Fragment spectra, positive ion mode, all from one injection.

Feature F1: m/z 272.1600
x=72.0815 y=1000 "C4H10N+"; x=175.1195 y=530; x=70.0659 y=419 "C4H8N+"; x=171.1493 y=277 "C9H19N2O+"; x=116.0709 y=191 "C5H10NO2+"; x=86.0606 y=140 "C4H8NO+"; x=158.0928 y=130 "C6H12N3O2+"; x=199.1442 y=112 "C10H19N2O2+"; x=142.0975 y=110 "C6H12N3O+"; x=199.0714 y=95 "C8H11N2O4+"; x=257.1609 y=79; x=128.0709 y=71 "C6H10NO2+"; x=112.0873 y=65 "C5H10N3+"; x=74.0608 y=58 "C3H8NO+"; x=158.0811 y=58 "C7H12NO3+"; x=173.0922 y=47 "C7H13N2O3+"; x=130.0977 y=45 "C5H12N3O+"; x=115.0869 y=44 "C5H11N2O+"
Call: Ion formula probably C12H22N3O4+. This spectrum alone may not be enough to confirm it. Retention 117 s.

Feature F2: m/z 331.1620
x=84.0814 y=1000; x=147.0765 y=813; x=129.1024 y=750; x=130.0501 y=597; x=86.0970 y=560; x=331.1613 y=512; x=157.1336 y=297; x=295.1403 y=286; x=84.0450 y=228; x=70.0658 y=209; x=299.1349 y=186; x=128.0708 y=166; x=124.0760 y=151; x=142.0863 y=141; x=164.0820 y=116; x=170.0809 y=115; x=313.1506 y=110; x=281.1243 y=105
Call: Small ions: 157.1336 C8H17N2O+, 147.0765 C5H11N2O3+, 142.0863 C7H12NO2+, 130.0501 C5H8NO3+, 129.1024 C6H13N2O+, 128.0708 C6H10NO2+, 124.0760 C7H10NO+, 86.0970 C5H12N+, 84.0814 C5H10N+, 84.0450 C4H6NO+, 70.0658 C4H8N+. Tentative formulas, best first: C13H23N4O6+ (score 0.37, explains 100%). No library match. Retention 118 s.

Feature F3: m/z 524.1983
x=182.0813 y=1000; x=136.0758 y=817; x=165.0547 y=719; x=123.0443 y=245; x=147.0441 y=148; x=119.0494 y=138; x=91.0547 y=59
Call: Small ions: 136.0758 C8H10NO+, 123.0443 C7H7O2+, 91.0547 C7H7+. Tentative formulas, best first: C21H34NO14+ (score 0.43, explains 92%). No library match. Retention 119 s.

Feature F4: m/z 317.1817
x=72.0815 y=1000 "C4H10N+"; x=86.0970 y=820 "C5H12N+"; x=201.1234 y=406 "C9H17N2O3+"; x=229.1182 y=299 "C10H17N2O4+"; x=201.0872 y=276 "C8H13N2O4+"; x=84.0450 y=267 "C4H6NO+"; x=102.0554 y=208 "C4H8NO2+"; x=70.0658 y=204 "C4H8N+"; x=187.0715 y=181 "C7H11N2O4+"; x=90.0555 y=175 "C3H8NO2+"; x=215.1391 y=155 "C10H19N2O3+"; x=116.0709 y=136 "C5H10NO2+"; x=84.0814 y=131 "C5H10N+"; x=243.1340 y=127 "C11H19N2O4+"; x=272.1241 y=107 "C11H18N3O5+"; x=87.1003 y=86; x=157.1336 y=81 "C8H17N2O+"; x=130.0502 y=79 "C5H8NO3+"
Call: Likely formula C13H24N4O5 ([M+H]+, ion C13H25N4O5+). A better scan would help confirm this. Retention 120 s.
Candidates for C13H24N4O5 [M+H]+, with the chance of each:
  0.11 Leu-Gly-Gln, CC(C)CC(N)C(=O)NCC(=O)NC(CCC(N)=O)C(=O)O
  0.06 Ile-Gly-Gln, CCC(C)C(N)C(=O)NCC(=O)NC(CCC(N)=O)C(=O)O
  0.04 Leu-Gln-Gly, CC(C)CC(N)C(=O)NC(CCC(N)=O)C(=O)NCC(=O)O
  0.03 Gly-Ile-Gln, CCC(C)C(NC(=O)CN)C(=O)NC(CCC(N)=O)C(=O)O
  0.76 other

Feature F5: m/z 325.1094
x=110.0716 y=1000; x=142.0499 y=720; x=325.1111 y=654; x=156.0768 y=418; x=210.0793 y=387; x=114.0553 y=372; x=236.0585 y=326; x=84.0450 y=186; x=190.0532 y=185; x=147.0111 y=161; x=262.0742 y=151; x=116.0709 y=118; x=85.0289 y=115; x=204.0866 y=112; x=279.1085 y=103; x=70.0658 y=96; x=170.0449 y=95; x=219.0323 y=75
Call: Small ions: 156.0768 C6H10N3O2+, 116.0709 C5H10NO2+, 114.0553 C5H8NO2+, 110.0716 C5H8N3+, 85.0289 C4H5O2+, 84.0450 C4H6NO+, 70.0658 C4H8N+. No formula scored well. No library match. Retention 121 s.

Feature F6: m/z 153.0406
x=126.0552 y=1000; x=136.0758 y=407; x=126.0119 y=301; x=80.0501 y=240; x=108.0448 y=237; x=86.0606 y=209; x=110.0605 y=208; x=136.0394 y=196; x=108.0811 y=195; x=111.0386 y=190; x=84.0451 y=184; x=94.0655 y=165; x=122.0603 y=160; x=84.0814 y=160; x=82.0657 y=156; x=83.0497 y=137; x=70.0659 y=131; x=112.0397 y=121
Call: Ion formula probably C5H5N4O2+. A better scan would help confirm this. Much of the strong signal is not assigned to this ion. Retention 123 s.

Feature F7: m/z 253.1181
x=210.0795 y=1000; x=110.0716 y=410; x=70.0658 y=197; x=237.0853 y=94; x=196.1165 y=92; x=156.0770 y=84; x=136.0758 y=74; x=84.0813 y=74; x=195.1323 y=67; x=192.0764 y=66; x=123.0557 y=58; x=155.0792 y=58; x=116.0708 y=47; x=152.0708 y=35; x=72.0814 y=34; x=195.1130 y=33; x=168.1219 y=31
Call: Ion formula probably C12H17N2O4+. A better scan would help confirm this. Much of the strong signal is not assigned to this ion. Retention 127 s.

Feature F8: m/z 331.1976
x=72.0815 y=1000 "C4H10N+"; x=129.1024 y=523 "C6H13N2O+"; x=86.0970 y=318 "C5H12N+"; x=84.0814 y=292 "C5H10N+"; x=159.0766 y=277 "C6H11N2O3+"; x=159.1128 y=273 "C7H15N2O2+"; x=200.1380 y=237; x=98.0606 y=236 "C5H8NO+"; x=227.1026 y=217 "C10H15N2O4+"; x=70.0658 y=215 "C4H8N+"; x=172.1525 y=214; x=73.0848 y=199; x=130.0499 y=190 "C5H8NO3+"; x=287.1232 y=178; x=84.0450 y=169 "C4H6NO+"; x=147.1126 y=163 "C6H15N2O2+"; x=171.1492 y=161 "C9H19N2O+"; x=130.0865 y=152 "C6H12NO2+"
Call: Ion formula probably C14H27N4O5+. A better scan would help confirm this. Retention 127 s.

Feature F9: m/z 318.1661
x=187.1441 y=1000 "C9H19N2O2+"; x=70.0658 y=642 "C4H8N+"; x=72.0815 y=434 "C4H10N+"; x=86.0970 y=394 "C5H12N+"; x=158.0924 y=303 "C6H12N3O2+"; x=74.0607 y=285 "C3H8NO+"; x=116.0708 y=262 "C5H10NO2+"; x=101.0713 y=257 "C4H9N2O+"; x=215.1386 y=219 "C10H19N2O3+"; x=117.0547 y=207 "C5H9O3+"; x=84.0814 y=203 "C5H10N+"; x=302.1342 y=199; x=99.0445 y=184 "C5H7O2+"; x=115.0869 y=167 "C5H11N2O+"; x=159.0766 y=159 "C6H11N2O3+"; x=110.0715 y=157 "C5H8N3+"; x=98.0604 y=156 "C5H8NO+"; x=173.1283 y=155 "C8H17N2O2+"
Call: Likely formula C13H23N3O6 ([M+H]+, ion C13H24N3O6+). Retention 129 s.

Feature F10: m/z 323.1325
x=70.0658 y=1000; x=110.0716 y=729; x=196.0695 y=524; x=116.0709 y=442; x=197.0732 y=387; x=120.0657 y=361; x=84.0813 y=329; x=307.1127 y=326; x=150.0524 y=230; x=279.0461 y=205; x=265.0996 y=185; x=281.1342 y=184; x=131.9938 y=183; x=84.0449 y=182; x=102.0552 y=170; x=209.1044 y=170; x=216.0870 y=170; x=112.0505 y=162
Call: Small ions: 120.0657 C4H10NO3+, 116.0709 C5H10NO2+, 112.0505 C4H6N3O+, 110.0716 C5H8N3+, 102.0552 C4H8NO2+, 84.0813 C5H10N+, 84.0449 C4H6NO+, 70.0658 C4H8N+. No formula scored well. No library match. Retention 130 s.

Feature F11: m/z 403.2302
x=403.2302 y=1000 "C16H31N6O6+ (precursor)"; x=288.2029 y=899 "C12H26N5O3+"; x=175.1190 y=681 "C6H15N4O2+"; x=70.0650 y=567 "C4H8N+"; x=86.0961 y=406 "C5H12N+"; x=201.1234 y=373 "C9H17N2O3+"; x=158.0924 y=231 "C6H12N3O2+"; x=116.0710 y=213 "C5H10NO2+"; x=194.0669 y=158; x=210.0796 y=119 "C13H10N2O+•"; x=112.0872 y=115 "C5H10N3+"; x=187.1078 y=99 "C8H15N2O3+"; x=156.1125 y=85; x=115.0869 y=80 "C5H11N2O+"; x=271.1765 y=71 "C12H23N4O3+"; x=130.0977 y=71 "C5H12N3O+"; x=141.1023 y=69 "C7H13N2O+"; x=72.0806 y=65 "C4H10N+"
Call: Tentatively aspartylleucylarginine, CC(C)CC(NC(=O)C(N)CC(=O)O)C(=O)NC(CCCN=C(N)N)C(=O)O or a related isomer (C16H30N6O6, [M+H]+). Class: Polypeptides. Retention 131 s.
Candidates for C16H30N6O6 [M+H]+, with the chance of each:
  0.29 aspartylleucylarginine, CC(C)CC(NC(=O)C(N)CC(=O)O)C(=O)NC(CCCN=C(N)N)C(=O)O
  0.10 Asp-Ile-Arg, CCC(C)C(NC(=O)C(N)CC(=O)O)C(=O)NC(CCCN=C(N)N)C(=O)O
  0.61 other

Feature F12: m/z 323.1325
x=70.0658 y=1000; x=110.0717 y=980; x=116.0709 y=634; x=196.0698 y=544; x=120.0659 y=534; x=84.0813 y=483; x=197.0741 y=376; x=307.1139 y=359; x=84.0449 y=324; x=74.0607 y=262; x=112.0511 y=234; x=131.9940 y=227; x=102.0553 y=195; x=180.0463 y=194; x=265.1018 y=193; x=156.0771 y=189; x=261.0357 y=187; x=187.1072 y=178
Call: Small ions: 156.0771 C6H10N3O2+, 120.0659 C4H10NO3+, 116.0709 C5H10NO2+, 112.0511 C4H6N3O+, 110.0717 C5H8N3+, 102.0553 C4H8NO2+, 84.0813 C5H10N+, 84.0449 C4H6NO+, 74.0607 C3H8NO+. No formula scored well. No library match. Retention 132 s.

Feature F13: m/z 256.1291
x=198.0875 y=1000 "C8H12N3O3+"; x=138.0551 y=733 "C7H8NO2+"; x=86.0970 y=728 "C5H12N+"; x=152.0819 y=474 "C7H10N3O+"; x=70.0658 y=389 "C4H8N+"; x=126.0665 y=368 "C5H8N3O+"; x=183.0764 y=291 "C8H11N2O3+"; x=84.0813 y=283 "C5H10N+"; x=72.0815 y=275 "C4H10N+"; x=182.0927 y=232 "C8H12N3O2+"; x=116.0709 y=203 "C5H10NO2+"; x=129.1025 y=184 "C6H13N2O+"; x=101.0601 y=184 "C5H9O2+"; x=84.0450 y=167 "C4H6NO+"; x=201.1232 y=167 "C9H17N2O3+"; x=214.1179 y=163; x=96.0448 y=158 "C5H6NO+"; x=173.0559 y=156 "C6H9N2O4+"
Call: Ion formula probably C11H18N3O4+. Class: Carboxylic acids and derivatives. A better scan would help confirm this. Retention 133 s.

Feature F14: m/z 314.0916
x=136.0617 y=1000; x=70.0658 y=868 "C4H8N+"; x=255.1088 y=844 "C10H15N4O4+"; x=182.0561 y=759 "C7H8N3O3+"; x=137.0662 y=677; x=97.0289 y=602 "C5H5O2+"; x=138.0662 y=500 "C6H8N3O+"; x=106.0867 y=363 "C4H12NO2+"; x=98.0322 y=351; x=114.0553 y=346 "C5H8NO2+"; x=84.0814 y=315 "C5H10N+"; x=100.0510 y=296 "C3H6N3O+"; x=127.0868 y=293 "C6H11N2O+"; x=210.0796 y=278; x=112.0761 y=274 "C6H10NO+"; x=158.0812 y=258 "C7H12NO3+"; x=156.0768 y=232 "C6H10N3O2+"; x=99.0558 y=232 "C4H7N2O+"
Call: Tentatively 5'-Deoxy-5'-(methylsulfinyl)adenosine, C[S+]([O-])CC1OC(n2cnc3c(N)ncnc32)C(O)C1O (C11H15N5O4S, [M+H]+). Class: 5'-deoxyribonucleosides. A better scan would help confirm this. Retention 142 s.
Candidates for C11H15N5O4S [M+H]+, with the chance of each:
  0.65 5'-Deoxy-5'-(methylsulfinyl)adenosine, C[S+]([O-])CC1OC(n2cnc3c(N)ncnc32)C(O)C1O
  0.35 other

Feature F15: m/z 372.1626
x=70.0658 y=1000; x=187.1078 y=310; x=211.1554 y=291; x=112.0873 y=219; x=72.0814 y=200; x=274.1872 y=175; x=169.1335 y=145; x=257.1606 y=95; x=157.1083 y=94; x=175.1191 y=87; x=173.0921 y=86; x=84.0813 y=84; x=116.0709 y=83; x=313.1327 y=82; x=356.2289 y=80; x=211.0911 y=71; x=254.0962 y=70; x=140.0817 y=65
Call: Losses from the precursor: H3PO4 to 274.1872. Small ions: 173.0921 C7H13N2O3+, 169.1335 C9H17N2O+, 157.1083 C6H13N4O+, 140.0817 C6H10N3O+, 116.0709 C5H10NO2+, 112.0873 C5H10N3+, 84.0813 C5H10N+, 72.0814 C4H10N+, 70.0658 C4H8N+. No formula scored well. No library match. Retention 146 s.

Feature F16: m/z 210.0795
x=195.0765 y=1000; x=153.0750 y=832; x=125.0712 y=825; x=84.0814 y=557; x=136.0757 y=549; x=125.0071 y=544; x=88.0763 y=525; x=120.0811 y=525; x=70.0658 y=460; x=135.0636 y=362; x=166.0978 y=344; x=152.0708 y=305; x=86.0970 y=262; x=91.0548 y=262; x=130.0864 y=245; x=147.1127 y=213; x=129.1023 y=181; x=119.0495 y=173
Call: Ion formula probably C7H16NO4S+. A better scan would help confirm this. Much of the strong signal is not assigned to this ion. Retention 148 s.

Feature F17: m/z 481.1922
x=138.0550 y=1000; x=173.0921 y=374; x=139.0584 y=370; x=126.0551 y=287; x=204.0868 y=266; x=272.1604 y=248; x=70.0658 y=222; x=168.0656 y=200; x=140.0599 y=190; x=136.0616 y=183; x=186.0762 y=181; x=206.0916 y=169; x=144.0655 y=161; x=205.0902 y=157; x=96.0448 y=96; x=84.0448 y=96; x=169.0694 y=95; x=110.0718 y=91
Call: Small ions: 173.0921 C7H13N2O3+, 168.0656 C8H10NO3+, 144.0655 C6H10NO3+, 138.0550 C7H8NO2+, 136.0616 C5H6N5+, 126.0551 C6H8NO2+, 110.0718 C5H8N3+, 96.0448 C5H6NO+, 84.0448 C4H6NO+, 70.0658 C4H8N+. No formula scored well. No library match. Retention 151 s.

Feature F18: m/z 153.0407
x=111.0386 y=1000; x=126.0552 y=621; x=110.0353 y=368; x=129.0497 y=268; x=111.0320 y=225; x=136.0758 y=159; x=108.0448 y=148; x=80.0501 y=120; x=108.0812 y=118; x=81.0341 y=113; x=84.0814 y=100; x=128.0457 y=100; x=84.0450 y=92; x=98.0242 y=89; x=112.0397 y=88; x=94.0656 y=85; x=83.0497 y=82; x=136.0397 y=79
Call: Likely formula C5H4N4O2 ([M+H]+, ion C5H5N4O2+). Much of the strong signal is not assigned to this ion. Retention 151 s.

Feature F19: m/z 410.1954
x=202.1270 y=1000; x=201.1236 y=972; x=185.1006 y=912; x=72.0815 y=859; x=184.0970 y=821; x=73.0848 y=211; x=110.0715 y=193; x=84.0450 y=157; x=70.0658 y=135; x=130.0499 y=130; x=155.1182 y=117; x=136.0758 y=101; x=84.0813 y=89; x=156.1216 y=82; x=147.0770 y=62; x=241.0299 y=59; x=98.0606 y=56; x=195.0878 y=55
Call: Small ions: 155.1182 C8H15N2O+, 147.0770 C5H11N2O3+, 136.0758 C8H10NO+, 130.0499 C5H8NO3+, 110.0715 C5H8N3+, 98.0606 C5H8NO+, 84.0813 C5H10N+, 84.0450 C4H6NO+, 72.0815 C4H10N+. No formula scored well. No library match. Retention 152 s.

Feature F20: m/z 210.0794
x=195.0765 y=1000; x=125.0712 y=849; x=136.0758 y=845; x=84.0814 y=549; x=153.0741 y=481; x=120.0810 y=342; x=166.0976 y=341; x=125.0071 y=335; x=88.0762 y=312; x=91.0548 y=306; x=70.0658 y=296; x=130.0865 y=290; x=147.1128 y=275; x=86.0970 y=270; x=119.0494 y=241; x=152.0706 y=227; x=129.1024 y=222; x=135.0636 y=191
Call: Ion formula probably C7H16NO4S+. A better scan would help confirm this. Much of the strong signal is not assigned to this ion. Retention 154 s.

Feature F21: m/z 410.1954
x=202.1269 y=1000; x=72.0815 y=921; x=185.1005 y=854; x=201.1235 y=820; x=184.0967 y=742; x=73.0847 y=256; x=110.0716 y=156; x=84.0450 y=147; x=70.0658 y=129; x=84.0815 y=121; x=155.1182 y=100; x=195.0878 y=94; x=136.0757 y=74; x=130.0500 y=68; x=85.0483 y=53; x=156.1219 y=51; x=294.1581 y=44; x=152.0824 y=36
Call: Small ions: 155.1182 C8H15N2O+, 136.0757 C8H10NO+, 130.0500 C5H8NO3+, 110.0716 C5H8N3+, 84.0450 C4H6NO+, 72.0815 C4H10N+. Tentative formulas, best first: C16H32N3O7S+ (score 0.09, explains 78%). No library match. Retention 155 s.

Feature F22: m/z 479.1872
x=138.0550 y=1000 "C7H8NO2+"; x=139.0585 y=372; x=126.0552 y=291 "C6H8NO2+"; x=204.0866 y=282 "C8H14NO5+"; x=168.0654 y=187 "C8H10NO3+"; x=140.0599 y=179; x=206.0914 y=172; x=186.0761 y=168 "C8H12NO4+"; x=144.0656 y=150 "C6H10NO3+"; x=205.0900 y=138; x=84.0449 y=127 "C4H6NO+"; x=96.0448 y=100 "C5H6NO+"; x=70.0658 y=92 "C4H8N+"; x=187.0797 y=90; x=169.0689 y=89; x=127.0587 y=87; x=188.0811 y=86; x=173.0920 y=84 "C7H13N2O3+"
Call: [M+H-H2O]+ of C19H32N2O13; probably (NAG)(NAM)-None, CC(=O)NC1C(OC2C(CO)OC(O)C(NC(C)=O)C2OC(C)C(=O)O)OC(CO)C(O)C1O or a near isomer. Class: Organooxygen compounds. Retention 157 s.
Candidates, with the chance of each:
  0.12 (NAG)(NAM)-None, CC(=O)NC1C(OC2C(CO)OC(O)C(NC(C)=O)C2OC(C)C(=O)O)OC(CO)C(O)C1O as [M+H-H2O]+
  0.04 (NAG)(anNAM)-None, CC(=O)NC1C(OC2C3COC(O3)C(NC(C)=O)C2OC(C)C(=O)O)OC(CO)C(O)C1O as [M+H]+
  0.84 other

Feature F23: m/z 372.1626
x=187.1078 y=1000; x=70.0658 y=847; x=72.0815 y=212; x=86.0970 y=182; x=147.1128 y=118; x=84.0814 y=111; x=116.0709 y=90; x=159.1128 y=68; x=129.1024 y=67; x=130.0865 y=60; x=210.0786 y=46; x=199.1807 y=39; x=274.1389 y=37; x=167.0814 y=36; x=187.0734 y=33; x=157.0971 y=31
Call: Small ions: 159.1128 C7H15N2O2+, 147.1128 C6H15N2O2+, 130.0865 C6H12NO2+, 129.1024 C6H13N2O+, 116.0709 C5H10NO2+, 86.0970 C5H12N+, 84.0814 C5H10N+, 72.0815 C4H10N+. No formula scored well. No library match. Retention 161 s.

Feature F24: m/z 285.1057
x=70.0659 y=1000 "C4H8N+"; x=245.0769 y=845; x=158.0813 y=537 "C7H12NO3+"; x=98.0605 y=445 "C5H8NO+"; x=241.1182 y=442; x=188.1114 y=351; x=171.0765 y=306 "C7H11N2O3+"; x=128.0708 y=295 "C6H10NO2+"; x=187.1077 y=288 "C8H15N2O3+"; x=84.0814 y=283 "C5H10N+"; x=85.0290 y=210 "C4H5O2+"; x=114.0552 y=198 "C5H8NO2+"; x=136.0758 y=184 "C8H10NO+"; x=140.0706 y=183 "C7H10NO2+"; x=71.0692 y=175; x=199.0712 y=175 "C8H11N2O4+"; x=82.0658 y=159 "C5H8N+"; x=72.0815 y=154 "C4H10N+"
Call: Likely formula C10H18N2O6 ([M+Na]+, ion C10H18N2NaO6+). Class: Carboxylic acids and derivatives. A better scan would help confirm this. Retention 163 s.

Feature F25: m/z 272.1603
x=130.0500 y=1000 "C5H8NO3+"; x=97.0289 y=911 "C5H5O2+"; x=238.0709 y=569; x=84.0450 y=374 "C4H6NO+"; x=192.0654 y=233; x=256.0813 y=218; x=142.0499 y=199 "C6H8NO3+"; x=114.0552 y=182 "C5H8NO2+"; x=109.0287 y=175 "C6H5O2+"; x=226.0709 y=173; x=70.0658 y=171 "C4H8N+"; x=164.0705 y=130 "C9H10NO2+"; x=154.0499 y=109 "C7H8NO3+"; x=175.1192 y=100; x=116.0709 y=76 "C5H10NO2+"; x=72.0814 y=75 "C4H10N+"; x=127.0392 y=73 "C6H7O3+"; x=129.0660 y=65 "C5H9N2O2+"
Call: Tentatively Gly-Pro-Val, CC(C)C(NC(=O)C1CCCN1C(=O)CN)C(=O)O or a related isomer (C12H21N3O4, [M+H]+). Class: Polypeptides. A better scan would help confirm this. Retention 165 s.
Candidates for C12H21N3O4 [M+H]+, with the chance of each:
  0.62 Gly-Pro-Val, CC(C)C(NC(=O)C1CCCN1C(=O)CN)C(=O)O
  0.38 other

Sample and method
Organism: Streptomyces clavuligerus
MS platform: Q Exactive
Genotype: nocE overexpression
Extract: methanol
Project: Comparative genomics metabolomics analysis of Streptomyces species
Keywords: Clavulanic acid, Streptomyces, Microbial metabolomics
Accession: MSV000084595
